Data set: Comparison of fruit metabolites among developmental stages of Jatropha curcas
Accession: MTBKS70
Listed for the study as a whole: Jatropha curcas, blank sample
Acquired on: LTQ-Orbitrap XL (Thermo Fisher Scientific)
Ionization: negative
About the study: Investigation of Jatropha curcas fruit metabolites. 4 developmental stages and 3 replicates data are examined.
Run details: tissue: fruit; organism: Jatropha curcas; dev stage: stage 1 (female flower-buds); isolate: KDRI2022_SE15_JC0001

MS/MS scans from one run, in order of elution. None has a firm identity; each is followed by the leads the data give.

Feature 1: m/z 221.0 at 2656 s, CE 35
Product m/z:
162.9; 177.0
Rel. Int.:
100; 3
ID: Composition C8H5Cl2O3-; not identified further. The selected precursor is its M+2 isotope peak.

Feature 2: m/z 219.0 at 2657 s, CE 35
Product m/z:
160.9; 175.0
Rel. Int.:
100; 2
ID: Composition C8H5Cl2O3-; not identified further. This scan alone may not settle the call.

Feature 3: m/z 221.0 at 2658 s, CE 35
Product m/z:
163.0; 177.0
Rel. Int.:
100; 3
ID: Best ion formula, uncertain: C8H5Cl2O3-. The selected precursor is its M+2 isotope peak.

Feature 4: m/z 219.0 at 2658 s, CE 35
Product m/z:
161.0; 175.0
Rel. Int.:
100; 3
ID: Best ion formula, uncertain: C8H5Cl2O3-.

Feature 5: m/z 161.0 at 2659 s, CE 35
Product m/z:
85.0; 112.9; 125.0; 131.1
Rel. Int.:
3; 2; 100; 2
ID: Composition C6H3Cl2O-; not identified further. This scan alone may not settle the call.

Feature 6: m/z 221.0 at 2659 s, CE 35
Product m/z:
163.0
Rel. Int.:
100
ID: Composition C8H5Cl2O3-; not identified further. The selected precursor is its M+2 isotope peak.

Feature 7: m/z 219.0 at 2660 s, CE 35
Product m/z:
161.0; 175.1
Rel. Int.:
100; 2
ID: Composition C8H5Cl2O3-; not identified further. This scan alone may not settle the call.

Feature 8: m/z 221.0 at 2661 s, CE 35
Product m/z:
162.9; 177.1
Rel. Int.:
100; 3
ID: Composition C8H5Cl2O3-; not identified further. The selected precursor is its M+2 isotope peak.
